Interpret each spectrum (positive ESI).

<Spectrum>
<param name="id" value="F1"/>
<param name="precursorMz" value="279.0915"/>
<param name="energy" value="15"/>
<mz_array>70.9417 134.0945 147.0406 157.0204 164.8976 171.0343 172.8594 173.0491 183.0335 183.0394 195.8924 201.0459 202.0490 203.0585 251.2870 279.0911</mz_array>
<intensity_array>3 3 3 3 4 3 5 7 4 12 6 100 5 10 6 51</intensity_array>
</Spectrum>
[M+H]+ of C18H15OP, probably Triphenylphosphine oxide, O=P(c1ccccc1)(c1ccccc1)c1ccccc1. It comes off at 83 s.
Fragment ions: 201.0459 C12H10OP+ (piece *P(=O)(c1ccccc1)c1ccccc1) | 279.0911 C18H16OP+ precursor
Possible structures for C18H15OP [M+H]+ (probability): Triphenylphosphine oxide, O=P(c1ccccc1)(c1ccccc1)c1ccccc1 (0.71) | other (0.29)

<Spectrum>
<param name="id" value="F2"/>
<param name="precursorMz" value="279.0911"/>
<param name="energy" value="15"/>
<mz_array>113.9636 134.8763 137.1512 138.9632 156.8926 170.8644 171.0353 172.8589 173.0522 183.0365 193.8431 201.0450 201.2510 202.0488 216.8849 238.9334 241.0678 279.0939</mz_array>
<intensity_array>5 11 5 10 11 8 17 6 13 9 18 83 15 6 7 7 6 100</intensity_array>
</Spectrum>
[M+H]+ of C18H15OP, probably Triphenylphosphine oxide, O=P(c1ccccc1)(c1ccccc1)c1ccccc1. It comes off at 161 s.
Fragment ions: 201.0450 C12H10OP+ (piece *P(=O)(c1ccccc1)c1ccccc1) | 279.0939 C18H16OP+ precursor
Possible structures for C18H15OP [M+H]+ (probability): Triphenylphosphine oxide, O=P(c1ccccc1)(c1ccccc1)c1ccccc1 (0.84) | other (0.16)

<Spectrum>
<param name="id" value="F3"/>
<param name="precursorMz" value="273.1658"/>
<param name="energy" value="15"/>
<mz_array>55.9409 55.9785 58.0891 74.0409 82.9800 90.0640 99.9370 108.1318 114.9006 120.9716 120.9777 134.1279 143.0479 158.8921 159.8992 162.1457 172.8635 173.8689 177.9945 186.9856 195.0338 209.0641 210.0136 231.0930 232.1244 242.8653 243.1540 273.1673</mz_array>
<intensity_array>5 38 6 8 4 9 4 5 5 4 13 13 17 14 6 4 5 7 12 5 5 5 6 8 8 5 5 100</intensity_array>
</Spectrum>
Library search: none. No formula scored well. Mass differences fit CH2O to 243.1540. It comes off at 447 s.

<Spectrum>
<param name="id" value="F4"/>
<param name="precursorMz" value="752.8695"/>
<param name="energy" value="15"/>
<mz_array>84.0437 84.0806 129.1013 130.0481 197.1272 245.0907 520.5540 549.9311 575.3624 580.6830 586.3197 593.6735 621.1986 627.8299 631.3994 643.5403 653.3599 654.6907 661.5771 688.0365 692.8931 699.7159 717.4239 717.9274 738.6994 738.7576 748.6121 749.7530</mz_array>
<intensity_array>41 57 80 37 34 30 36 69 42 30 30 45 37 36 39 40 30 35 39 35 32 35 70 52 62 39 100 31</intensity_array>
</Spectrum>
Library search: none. No formula scored well. The spectrum may be mixed. It comes off at 451 s.

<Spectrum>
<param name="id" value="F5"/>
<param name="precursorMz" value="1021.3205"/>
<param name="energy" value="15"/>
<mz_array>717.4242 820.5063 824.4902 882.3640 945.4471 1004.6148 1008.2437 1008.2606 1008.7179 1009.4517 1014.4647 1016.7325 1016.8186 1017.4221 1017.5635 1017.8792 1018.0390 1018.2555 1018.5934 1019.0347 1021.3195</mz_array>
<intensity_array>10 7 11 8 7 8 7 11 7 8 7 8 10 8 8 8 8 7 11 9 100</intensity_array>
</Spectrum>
Likely multiply charged ion. This ion alone may not settle the call. The spectrum may be mixed. It comes off at 456 s.

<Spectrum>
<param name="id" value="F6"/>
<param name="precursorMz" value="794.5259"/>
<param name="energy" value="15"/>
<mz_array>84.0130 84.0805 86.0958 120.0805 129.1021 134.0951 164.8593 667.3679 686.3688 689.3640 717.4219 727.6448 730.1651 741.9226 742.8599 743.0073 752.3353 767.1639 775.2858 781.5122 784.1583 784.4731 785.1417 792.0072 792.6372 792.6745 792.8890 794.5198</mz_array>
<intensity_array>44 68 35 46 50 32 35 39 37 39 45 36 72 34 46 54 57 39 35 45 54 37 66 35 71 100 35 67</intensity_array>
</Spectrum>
Likely multiply charged ion. This ion alone may not settle the call. The spectrum may be mixed. It comes off at 464 s.

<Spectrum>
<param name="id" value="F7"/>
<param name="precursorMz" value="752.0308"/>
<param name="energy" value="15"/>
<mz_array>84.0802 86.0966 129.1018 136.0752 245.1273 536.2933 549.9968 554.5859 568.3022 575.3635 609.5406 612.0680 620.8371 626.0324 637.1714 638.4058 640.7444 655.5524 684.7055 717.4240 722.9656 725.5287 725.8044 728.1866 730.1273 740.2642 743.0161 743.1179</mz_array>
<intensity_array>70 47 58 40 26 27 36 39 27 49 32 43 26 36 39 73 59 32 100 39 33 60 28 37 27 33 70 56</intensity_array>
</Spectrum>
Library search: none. No formula scored well. The spectrum may be mixed. It comes off at 468 s.

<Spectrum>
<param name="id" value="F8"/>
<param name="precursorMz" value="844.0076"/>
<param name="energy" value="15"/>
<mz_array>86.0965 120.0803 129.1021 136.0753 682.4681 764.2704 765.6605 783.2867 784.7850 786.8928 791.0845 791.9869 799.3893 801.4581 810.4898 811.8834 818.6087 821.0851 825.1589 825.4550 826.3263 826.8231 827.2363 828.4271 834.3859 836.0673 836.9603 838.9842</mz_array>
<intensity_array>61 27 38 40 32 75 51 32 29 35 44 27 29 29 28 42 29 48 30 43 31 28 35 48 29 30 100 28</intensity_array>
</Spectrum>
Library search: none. No formula scored well. The spectrum may be mixed. It comes off at 477 s.

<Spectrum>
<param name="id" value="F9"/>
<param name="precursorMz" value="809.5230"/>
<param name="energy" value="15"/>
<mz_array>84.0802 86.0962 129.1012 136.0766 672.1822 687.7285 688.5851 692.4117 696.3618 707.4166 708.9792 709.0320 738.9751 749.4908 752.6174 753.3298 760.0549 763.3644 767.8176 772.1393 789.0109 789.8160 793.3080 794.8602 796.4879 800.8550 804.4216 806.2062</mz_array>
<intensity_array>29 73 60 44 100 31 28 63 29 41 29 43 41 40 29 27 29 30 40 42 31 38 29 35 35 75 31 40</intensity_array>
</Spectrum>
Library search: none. No formula scored well. The spectrum may be mixed. It comes off at 487 s.

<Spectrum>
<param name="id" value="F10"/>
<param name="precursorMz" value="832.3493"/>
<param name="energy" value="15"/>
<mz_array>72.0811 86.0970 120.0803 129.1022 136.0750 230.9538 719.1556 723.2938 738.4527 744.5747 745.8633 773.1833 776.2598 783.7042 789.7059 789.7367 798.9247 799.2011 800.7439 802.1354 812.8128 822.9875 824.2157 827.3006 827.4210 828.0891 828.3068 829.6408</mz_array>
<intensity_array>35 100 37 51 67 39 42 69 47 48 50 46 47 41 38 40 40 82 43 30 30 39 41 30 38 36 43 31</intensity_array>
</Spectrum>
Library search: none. No formula scored well. The spectrum may be mixed. It comes off at 497 s.

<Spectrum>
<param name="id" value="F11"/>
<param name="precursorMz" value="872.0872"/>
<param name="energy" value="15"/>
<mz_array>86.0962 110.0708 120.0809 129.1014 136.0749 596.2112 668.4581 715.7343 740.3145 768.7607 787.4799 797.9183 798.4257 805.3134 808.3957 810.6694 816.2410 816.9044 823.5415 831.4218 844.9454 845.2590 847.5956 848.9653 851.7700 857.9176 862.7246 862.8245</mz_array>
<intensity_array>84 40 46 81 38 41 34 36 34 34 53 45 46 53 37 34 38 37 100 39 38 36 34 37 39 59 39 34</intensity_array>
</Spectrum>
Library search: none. No formula scored well. The spectrum may be mixed. It comes off at 497 s.

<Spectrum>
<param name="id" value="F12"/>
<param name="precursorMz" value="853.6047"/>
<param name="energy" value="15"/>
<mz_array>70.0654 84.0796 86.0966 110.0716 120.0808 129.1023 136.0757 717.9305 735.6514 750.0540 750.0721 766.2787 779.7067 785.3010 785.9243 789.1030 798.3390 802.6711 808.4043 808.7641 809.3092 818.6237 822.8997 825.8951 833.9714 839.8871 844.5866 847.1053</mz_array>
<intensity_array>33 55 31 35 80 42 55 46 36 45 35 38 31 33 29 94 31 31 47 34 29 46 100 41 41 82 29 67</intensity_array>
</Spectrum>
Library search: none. No formula scored well. The spectrum may be mixed. It comes off at 501 s.

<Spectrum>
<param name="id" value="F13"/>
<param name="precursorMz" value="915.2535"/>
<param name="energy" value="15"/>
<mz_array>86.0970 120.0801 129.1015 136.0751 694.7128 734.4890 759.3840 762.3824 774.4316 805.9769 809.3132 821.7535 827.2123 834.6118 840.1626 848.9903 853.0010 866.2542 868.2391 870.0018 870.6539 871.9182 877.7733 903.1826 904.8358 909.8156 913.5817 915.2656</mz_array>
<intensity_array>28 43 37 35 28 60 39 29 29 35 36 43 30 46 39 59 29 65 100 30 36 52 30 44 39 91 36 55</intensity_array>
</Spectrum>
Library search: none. No formula scored well. The spectrum may be mixed. It comes off at 508 s.

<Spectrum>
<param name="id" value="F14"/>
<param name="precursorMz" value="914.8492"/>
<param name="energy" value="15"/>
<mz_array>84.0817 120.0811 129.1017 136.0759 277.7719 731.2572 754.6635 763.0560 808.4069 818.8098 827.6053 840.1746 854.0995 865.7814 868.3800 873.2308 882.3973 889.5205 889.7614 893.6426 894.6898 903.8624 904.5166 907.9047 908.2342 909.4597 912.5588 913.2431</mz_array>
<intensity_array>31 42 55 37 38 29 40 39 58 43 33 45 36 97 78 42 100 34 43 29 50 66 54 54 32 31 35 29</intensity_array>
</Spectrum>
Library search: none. No formula scored well. The spectrum may be mixed. It comes off at 511 s.

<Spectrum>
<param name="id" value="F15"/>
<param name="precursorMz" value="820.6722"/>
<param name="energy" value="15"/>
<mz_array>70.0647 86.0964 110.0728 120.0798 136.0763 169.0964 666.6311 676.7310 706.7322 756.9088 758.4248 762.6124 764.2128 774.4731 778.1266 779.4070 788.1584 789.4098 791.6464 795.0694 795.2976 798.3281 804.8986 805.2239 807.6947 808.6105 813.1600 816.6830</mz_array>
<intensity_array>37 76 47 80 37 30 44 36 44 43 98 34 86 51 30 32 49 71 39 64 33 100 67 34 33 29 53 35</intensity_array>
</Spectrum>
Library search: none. No formula scored well. The spectrum may be mixed. It comes off at 518 s.

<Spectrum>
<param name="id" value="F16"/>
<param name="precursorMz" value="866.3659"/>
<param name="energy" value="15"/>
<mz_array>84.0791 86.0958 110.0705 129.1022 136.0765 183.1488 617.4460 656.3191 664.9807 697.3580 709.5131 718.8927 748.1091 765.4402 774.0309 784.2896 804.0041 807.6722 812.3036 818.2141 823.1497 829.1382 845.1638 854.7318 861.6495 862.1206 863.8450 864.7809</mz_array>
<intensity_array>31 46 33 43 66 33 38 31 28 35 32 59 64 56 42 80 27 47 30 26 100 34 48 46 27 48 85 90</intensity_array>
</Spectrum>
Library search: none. No formula scored well. The spectrum may be mixed. It comes off at 518 s.

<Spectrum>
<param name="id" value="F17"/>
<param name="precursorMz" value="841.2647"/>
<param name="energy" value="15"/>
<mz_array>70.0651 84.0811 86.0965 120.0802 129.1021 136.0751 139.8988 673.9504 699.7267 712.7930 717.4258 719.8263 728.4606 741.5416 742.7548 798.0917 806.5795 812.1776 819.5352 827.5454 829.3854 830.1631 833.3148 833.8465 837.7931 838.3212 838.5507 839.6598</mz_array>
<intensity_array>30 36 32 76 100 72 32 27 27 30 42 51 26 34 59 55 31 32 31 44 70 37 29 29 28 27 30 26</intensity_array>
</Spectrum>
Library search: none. No formula scored well. The spectrum may be mixed. It comes off at 521 s.

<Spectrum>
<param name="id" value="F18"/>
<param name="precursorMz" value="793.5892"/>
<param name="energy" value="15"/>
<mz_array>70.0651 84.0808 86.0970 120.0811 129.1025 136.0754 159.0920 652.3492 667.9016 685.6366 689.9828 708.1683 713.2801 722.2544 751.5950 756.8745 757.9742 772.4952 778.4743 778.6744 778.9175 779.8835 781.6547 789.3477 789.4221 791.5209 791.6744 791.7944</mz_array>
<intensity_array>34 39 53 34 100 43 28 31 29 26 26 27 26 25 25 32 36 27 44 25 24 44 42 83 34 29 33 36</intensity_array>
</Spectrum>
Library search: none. No formula scored well. The spectrum may be mixed. It comes off at 521 s.

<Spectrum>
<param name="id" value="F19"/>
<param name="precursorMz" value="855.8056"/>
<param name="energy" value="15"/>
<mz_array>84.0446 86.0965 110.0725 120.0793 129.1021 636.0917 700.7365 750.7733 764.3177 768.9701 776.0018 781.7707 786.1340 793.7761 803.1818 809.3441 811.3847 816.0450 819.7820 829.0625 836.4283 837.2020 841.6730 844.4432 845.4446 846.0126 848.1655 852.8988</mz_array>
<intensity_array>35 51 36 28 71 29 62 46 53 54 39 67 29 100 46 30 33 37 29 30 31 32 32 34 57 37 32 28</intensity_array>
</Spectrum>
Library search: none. No formula scored well. The spectrum may be mixed. It comes off at 523 s.

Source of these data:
Instrument: Waters SYNAPT G2-S
